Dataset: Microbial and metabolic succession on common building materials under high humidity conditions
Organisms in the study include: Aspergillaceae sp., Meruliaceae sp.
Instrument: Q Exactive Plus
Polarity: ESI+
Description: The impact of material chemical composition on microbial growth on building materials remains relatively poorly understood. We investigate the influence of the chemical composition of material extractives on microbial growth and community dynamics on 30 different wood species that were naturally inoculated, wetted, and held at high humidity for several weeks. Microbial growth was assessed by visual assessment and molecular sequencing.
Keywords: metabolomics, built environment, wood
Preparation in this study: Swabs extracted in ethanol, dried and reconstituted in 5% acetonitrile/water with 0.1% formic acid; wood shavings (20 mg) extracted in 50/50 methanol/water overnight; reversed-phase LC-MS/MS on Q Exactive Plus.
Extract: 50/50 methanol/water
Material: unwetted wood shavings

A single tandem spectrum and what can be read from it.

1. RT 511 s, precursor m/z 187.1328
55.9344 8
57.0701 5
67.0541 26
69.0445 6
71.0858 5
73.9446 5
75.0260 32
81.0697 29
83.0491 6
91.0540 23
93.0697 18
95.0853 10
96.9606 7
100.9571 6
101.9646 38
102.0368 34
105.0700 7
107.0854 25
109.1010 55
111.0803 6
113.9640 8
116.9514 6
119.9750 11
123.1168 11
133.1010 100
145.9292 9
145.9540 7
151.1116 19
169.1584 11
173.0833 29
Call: Ion C10H19O3+, likely [M+H]+ of C10H18O3; structure open.
Peaks:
57.0701 C4H9+
67.0541 C5H7+
71.0858 C5H11+
81.0697 C6H9+
83.0491 C5H7O+
91.0540 C7H7+ loss of C3H12O3
93.0697 C7H9+ loss of C3H10O3
95.0853 C7H11+ loss of C3H8O3
105.0700 C8H9+ loss of C2H10O3
107.0854 C8H11+ loss of C2H8O3
109.1010 C8H13+ loss of C2H6O3
111.0803 C7H11O+ loss of C3H8O2
123.1168 C9H15+ loss of CH2O2 + H2O
133.1010 C10H13+ loss of 3 H2O
151.1116 C10H15O+ loss of 2 H2O
